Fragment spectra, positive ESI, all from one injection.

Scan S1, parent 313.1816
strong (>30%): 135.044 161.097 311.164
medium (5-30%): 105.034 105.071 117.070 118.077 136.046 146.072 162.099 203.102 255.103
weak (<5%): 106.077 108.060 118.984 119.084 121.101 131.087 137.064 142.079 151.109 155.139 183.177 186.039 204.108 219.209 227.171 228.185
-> Tentative composition C20H25O3+. Confidence 0.51. Eluted at 7.2 min.
Peak assignments: 255.103 C16H15O3+ (C4H10 lost) | 161.097 C11H13O+ | 135.044 C8H7O2+ | 131.087 C10H11+ | 117.070 C9H9+ | 105.071 C8H9+ | 105.034 C7H5O+

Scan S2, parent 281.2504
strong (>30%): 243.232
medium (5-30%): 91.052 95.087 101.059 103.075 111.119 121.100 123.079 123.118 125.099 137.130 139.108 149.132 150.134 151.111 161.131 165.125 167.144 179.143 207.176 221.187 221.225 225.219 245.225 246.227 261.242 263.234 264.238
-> Tentative composition C18H33O2+. Confidence 0.69. Eluted at 7.3 min.
Peak assignments: 263.234 C18H31O+ (H2O lost) | 245.225 C18H29+ (2 H2O lost) | 243.232 C15H31O2+ (C3H2 lost) | 225.219 C15H29O+ (C3H4O lost) | 221.225 C16H29+ (C2H4O2 lost) | 221.187 C15H25O+ (C3H8O lost) | 179.143 C12H19O+ | 165.125 C11H17O+ | 151.111 C10H15O+ | 149.132 C11H17+ | 137.130 C10H17+ | 123.118 C9H15+ | 123.079 C8H11O+ | 121.100 C9H13+ | 103.075 C5H11O2+ | 101.059 C5H9O2+ | 95.087 C7H11+ | 91.052 C7H7+

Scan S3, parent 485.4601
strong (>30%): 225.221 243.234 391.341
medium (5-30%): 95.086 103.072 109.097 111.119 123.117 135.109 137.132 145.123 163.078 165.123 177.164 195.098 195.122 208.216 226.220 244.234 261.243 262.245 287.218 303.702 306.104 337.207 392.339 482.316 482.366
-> Tentative composition C30H61O4+. A better scan would help confirm this. Eluted at 7.3 min.

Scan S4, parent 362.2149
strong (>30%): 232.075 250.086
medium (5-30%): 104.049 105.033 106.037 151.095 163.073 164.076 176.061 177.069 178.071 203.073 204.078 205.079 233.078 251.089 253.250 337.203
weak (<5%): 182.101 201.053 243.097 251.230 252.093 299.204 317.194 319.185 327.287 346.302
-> [M+H]+ of C24H27NO2; probably Octocrylene, CCCCC(CC)COC(=O)C(C#N)=C(c1ccccc1)c1ccccc1 or a near isomer. Confidence 0.88. Eluted at 7.3 min.
Chance of each structure for C24H27NO2 [M+H]+: Octocrylene, CCCCC(CC)COC(=O)C(C#N)=C(c1ccccc1)c1ccccc1 0.44 | octan-2-yl 2-cyano-3,3-diphenylprop-2-enoate, CCCCCCC(C)OC(=O)C(C#N)=C(c1ccccc1)c1ccccc1 0.07 | octyl 2-cyano-3,3-diphenylprop-2-enoate, CCCCCCCCOC(=O)C(C#N)=C(c1ccccc1)c1ccccc1 0.04 | 2-ethylhexyl 2-isocyano-3,3-diphenylprop-2-enoate, [C-]#[N+]C(C(=O)OCC(CC)CCCC)=C(c1ccccc1)c1ccccc1 0.04 | other 0.41
Peak assignments: 250.086 C16H12NO2+ | 232.075 C16H10NO+ | 204.078 C15H10N+ | 177.069 C14H9+ | 163.073 C10H11O2+ | 105.033 C7H5O+ | 104.049 C7H6N+

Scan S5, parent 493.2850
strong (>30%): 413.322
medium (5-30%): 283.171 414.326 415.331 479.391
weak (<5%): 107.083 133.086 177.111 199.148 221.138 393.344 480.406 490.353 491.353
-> [M+Na]+ of C22H46O8S; a weak lead is CCCCCCCCCCCCCCOCCOCCOCCOCCOS(=O)(=O)O or something close to it. Confidence 0.70. Eluted at 7.3 min.
Chance of each structure for C22H46O8S [M+Na]+: CCCCCCCCCCCCCCOCCOCCOCCOCCOS(=O)(=O)O 0.70 | other 0.30
Peak assignments: 413.322 C22H46NaO5+ (SO3 lost)

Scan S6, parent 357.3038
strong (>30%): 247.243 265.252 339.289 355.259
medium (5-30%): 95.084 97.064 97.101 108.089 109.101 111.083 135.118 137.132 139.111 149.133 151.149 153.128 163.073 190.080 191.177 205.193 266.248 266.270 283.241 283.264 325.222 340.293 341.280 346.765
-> Tentative composition C21H41O4+. Confidence 0.58. Eluted at 7.3 min.
Peak assignments: 339.289 C21H39O3+ (H2O lost) | 283.264 C18H35O2+ (C3H6O2 lost) | 265.252 C18H33O+ (C3H8O3 lost) | 247.243 C18H31+ | 191.177 C14H23+ | 153.128 C10H17O+ | 149.133 C11H17+ | 139.111 C9H15O+ | 137.132 C10H17+ | 135.118 C10H15+ | 109.101 C8H13+ | 97.101 C7H13+ | 97.064 C6H9O+ | 95.084 C7H11+

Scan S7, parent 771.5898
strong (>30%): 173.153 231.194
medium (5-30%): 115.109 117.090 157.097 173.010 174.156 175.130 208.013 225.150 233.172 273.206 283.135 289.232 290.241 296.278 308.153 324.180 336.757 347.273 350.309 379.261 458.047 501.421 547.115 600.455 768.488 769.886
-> Tentative composition C40H83O13+. A better scan would help confirm this. Confidence 0.75. Eluted at 7.4 min.
Chance of each structure for C40H82O13 [M+H]+: CCCCOC(C)COC(C)COC(C)COC(C)COC(C)COC(C)COC(C)COC(C)COC(C)COC(C)COC(C)COC(C)CO 0.13 | CCCCOCC(C)OCC(C)OCC(C)OCC(C)OCC(C)OCC(C)OCC(C)OCC(C)OCC(C)OCC(C)OCC(C)OCC(C)O 0.09 | other 0.78
Peak assignments: 379.261 C26H35O2+ | 289.232 C16H33O4+ | 283.135 C11H23O8+ | 273.206 C15H29O4+ | 233.172 C12H25O4+ | 231.194 C13H27O3+ | 225.150 C13H21O3+ | 175.130 C9H19O3+ | 173.153 C10H21O2+ | 117.090 C6H13O2+

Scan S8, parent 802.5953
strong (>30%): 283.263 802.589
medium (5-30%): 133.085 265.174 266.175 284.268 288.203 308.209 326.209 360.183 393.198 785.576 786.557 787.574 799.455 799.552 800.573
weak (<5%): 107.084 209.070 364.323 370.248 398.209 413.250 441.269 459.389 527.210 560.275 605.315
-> Tentatively the lipid LPG 38:4 (C44H81O9P, [M+NH4]+). Confidence 0.67. Eluted at 7.5 min.
Peak assignments: 802.589 C44H85NO9P+ precursor | 786.557 C43H81NO9P+ (CH4 lost) | 283.263 C18H35O2+ | 266.175 C15H24NO3+ | 107.084 C8H11+

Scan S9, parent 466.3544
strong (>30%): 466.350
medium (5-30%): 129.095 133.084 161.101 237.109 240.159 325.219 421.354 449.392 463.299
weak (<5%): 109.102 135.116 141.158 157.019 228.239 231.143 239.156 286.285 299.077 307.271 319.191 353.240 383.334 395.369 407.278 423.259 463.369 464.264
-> Tentative composition C25H49NNaO5+. Another ion of the same compound would help confirm this. Eluted at 7.5 min.

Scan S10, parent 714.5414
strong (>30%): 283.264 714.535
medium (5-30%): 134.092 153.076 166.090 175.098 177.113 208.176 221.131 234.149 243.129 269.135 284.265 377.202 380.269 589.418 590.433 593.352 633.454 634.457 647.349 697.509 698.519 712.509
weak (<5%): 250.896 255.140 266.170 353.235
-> Tentative composition C36H76NO12+. A better scan would help confirm this. Confidence 0.69. Eluted at 7.5 min.
Chance of each structure for C36H72O12 [M+NH4]+: CCCCCCCCCCCCCCCC(=O)OCCOCCOCCOCCOCCOCCOCCOCCOCCOCCO 0.45 | other 0.55
Peak assignments: 714.535 C36H76NO12+ precursor | 697.509 C36H73O12+ (NH3 lost) | 633.454 C34H65O10+ (C2H11NO2 lost) | 283.264 C18H35O2+ | 269.135 C14H21O5+ | 255.140 C10H23O7+ | 234.149 C14H20NO2+ | 221.131 C17H17+ | 153.076 C5H13O5+

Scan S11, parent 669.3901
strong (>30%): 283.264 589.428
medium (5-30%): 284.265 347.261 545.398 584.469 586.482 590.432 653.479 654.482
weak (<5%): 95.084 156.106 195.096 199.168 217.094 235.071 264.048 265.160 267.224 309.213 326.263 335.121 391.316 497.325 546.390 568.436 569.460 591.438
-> [M+Na]+ of C30H62O12S; a weak lead is CCCCCCCCCCCCCCOCCOCCOCCOCCOCCOCCOCCOCCOS(=O)(=O)O or something close to it. A better scan would help confirm this. Confidence 0.53. Eluted at 7.5 min.
Chance of each structure for C30H62O12S [M+Na]+: CCCCCCCCCCCCCCOCCOCCOCCOCCOCCOCCOCCOCCOS(=O)(=O)O 0.53 | other 0.47
Peak assignments: 589.428 C30H62NaO9+ (SO3 lost) | 545.398 C28H58NaO8+ | 347.261 C19H39O3S+ | 283.264 C18H35O2+

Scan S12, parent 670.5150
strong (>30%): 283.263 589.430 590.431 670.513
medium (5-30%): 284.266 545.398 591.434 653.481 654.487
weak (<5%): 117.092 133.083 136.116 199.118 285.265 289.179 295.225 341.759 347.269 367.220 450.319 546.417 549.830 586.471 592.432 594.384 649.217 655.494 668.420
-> Tentative composition C34H72NO11+. A better scan would help confirm this. Confidence 0.64. Eluted at 7.6 min.
Chance of each structure for C34H68O11 [M+NH4]+: CCCCCCCCCCCCCCCC(=O)OCCOCCOCCOCCOCCOCCOCCOCCOCCO 0.37 | other 0.63
Peak assignments: 670.513 C34H72NO11+ precursor | 653.481 C34H69O11+ (NH3 lost) | 589.430 C32H61O9+ (C2H11NO2 lost) | 295.225 C18H31O3+ | 283.263 C18H35O2+

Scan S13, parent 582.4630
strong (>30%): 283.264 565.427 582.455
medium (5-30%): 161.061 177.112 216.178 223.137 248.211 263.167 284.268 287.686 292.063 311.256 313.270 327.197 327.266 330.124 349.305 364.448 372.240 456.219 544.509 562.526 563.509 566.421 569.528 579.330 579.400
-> [M+NH4]+ of C30H60O9; a weak lead is CCCCCCCCCCCCCCCC(=O)OCCOCCOCCOCCOCCOCCOCCO or something close to it. A better scan would help confirm this. Confidence 0.60. Eluted at 7.6 min.
Chance of each structure for C30H60O9 [M+NH4]+: CCCCCCCCCCCCCCCC(=O)OCCOCCOCCOCCOCCOCCOCCO 0.60 | other 0.40
Peak assignments: 582.455 C30H64NO9+ precursor | 566.421 C29H60NO9+ (CH4 lost) | 565.427 C30H61O9+ (NH3 lost) | 327.197 C14H31O8+ | 313.270 C19H37O3+ | 311.256 C19H35O3+ | 283.264 C18H35O2+ | 177.112 C8H17O4+

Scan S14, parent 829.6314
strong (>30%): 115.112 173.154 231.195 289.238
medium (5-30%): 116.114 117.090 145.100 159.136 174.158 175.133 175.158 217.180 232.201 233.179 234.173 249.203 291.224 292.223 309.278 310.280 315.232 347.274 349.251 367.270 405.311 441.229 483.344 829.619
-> Ion C43H89O14+, likely [M+H]+ of C43H88O14; structure open. Confidence 0.88. Eluted at 7.6 min.
Chance of each structure for C43H88O14 [M+H]+: CCCCOC(C)COC(C)COC(C)COC(C)COC(C)COC(C)COC(C)COC(C)COC(C)COC(C)COC(C)COC(C)COC(C)CO 0.18 | CCCCOCC(C)OCC(C)OCC(C)OCC(C)OCC(C)OCC(C)OCC(C)OCC(C)OCC(C)OCC(C)OCC(C)OCC(C)OCC(C)O (in silico) 0.08 | CCCCOCCCOCCCOCCCOCCCOCCCOCCCOCCCOCCCOCCCOCCCOCCCOCCCOCCCO 0.05 | other 0.69
Peak assignments: 829.619 C43H89O14+ precursor | 483.344 C24H51O9+ | 405.311 C29H41O+ | 367.270 C18H39O7+ | 349.251 C25H33O+ | 315.232 C21H31O2+ | 309.278 C20H37O2+ | 289.238 C16H33O4+ | 249.203 C13H29O4+ | 231.195 C13H27O3+ | 217.180 C12H25O3+ | 175.133 C9H19O3+ | 173.154 C10H21O2+ | 159.136 C9H19O2+ | 145.100 C11H13+ | 117.090 C6H13O2+ | 115.112 C7H15O+

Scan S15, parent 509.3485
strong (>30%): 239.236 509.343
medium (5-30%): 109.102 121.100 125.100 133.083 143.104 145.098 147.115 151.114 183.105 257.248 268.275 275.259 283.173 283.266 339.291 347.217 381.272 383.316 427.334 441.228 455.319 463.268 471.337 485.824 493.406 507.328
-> Tentative composition C27H50NaO7+. Eluted at 7.6 min.
Peak assignments: 509.343 C27H50NaO7+ precursor | 427.334 C23H48NaO5+ (C4H2O2 lost) | 383.316 C23H43O4+ | 347.217 C19H32NaO4+ | 339.291 C21H39O3+ | 283.173 C12H27O7+ | 275.259 C16H35O3+ | 257.248 C16H33O2+ | 239.236 C16H31O+ | 143.104 C8H15O2+ | 109.102 C8H13+

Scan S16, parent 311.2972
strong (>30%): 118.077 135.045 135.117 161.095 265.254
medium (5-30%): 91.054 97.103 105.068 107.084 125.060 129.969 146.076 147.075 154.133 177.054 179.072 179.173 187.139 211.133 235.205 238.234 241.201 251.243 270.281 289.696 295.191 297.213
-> Ion formula C20H39O2+; adduct and structure open. A better scan would help confirm this. Eluted at 7.6 min.

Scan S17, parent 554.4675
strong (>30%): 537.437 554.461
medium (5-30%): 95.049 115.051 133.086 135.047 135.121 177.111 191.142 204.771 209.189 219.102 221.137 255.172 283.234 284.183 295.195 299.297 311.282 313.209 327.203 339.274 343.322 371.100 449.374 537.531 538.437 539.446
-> Ion C29H64NO8+, likely [M+NH4]+ of C29H60O8; structure open. A better scan would help confirm this. Confidence 0.74. Eluted at 7.6 min.
Chance of each structure for C29H60O8 [M+NH4]+: CCCCCCCCCCCCCCCOCCOCCOCCOCCOCCOCCOCCO 0.46 | other 0.54
Peak assignments: 554.461 C29H64NO8+ precursor | 537.437 C29H61O8+ (NH3 lost) | 327.203 C14H31O8+ | 284.183 C15H26NO4+ | 255.172 C18H23O+ | 209.189 C14H25O+ | 191.142 C13H19O+ | 95.049 C6H7O+

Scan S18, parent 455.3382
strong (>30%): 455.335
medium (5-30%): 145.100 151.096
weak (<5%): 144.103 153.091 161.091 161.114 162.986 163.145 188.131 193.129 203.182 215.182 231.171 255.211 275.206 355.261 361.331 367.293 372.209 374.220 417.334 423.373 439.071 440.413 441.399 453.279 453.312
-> Tentative composition C24H48NaO6+. Another ion of the same compound would help confirm this. Eluted at 7.7 min.

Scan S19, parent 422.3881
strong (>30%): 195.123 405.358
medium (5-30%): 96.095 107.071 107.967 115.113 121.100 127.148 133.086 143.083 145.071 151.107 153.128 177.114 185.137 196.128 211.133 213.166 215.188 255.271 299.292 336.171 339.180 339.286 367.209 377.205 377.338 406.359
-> Ion C23H52NO5+, likely [M+NH4]+ of C23H48O5; structure open. Confidence 0.90. Eluted at 7.7 min.
Chance of each structure for C23H48O5 [M+NH4]+: 2-[2-[2-(2-pentadecoxyethoxy)ethoxy]ethoxy]ethanol, CCCCCCCCCCCCCCCOCCOCCOCCOCCO 0.46 | CC(C)CCCC(C)CCCC(C)CCOCCOCCOCCOCCO 0.04 | other 0.50
Peak assignments: 405.358 C23H49O5+ (NH3 lost) | 195.123 C8H19O5+ | 153.128 C10H17O+ | 127.148 C9H19+ | 121.100 C9H13+ | 107.071 C4H11O3+

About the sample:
Sample origin: Homo sapiens
Instrument: maXis
Material: skin swab
Study: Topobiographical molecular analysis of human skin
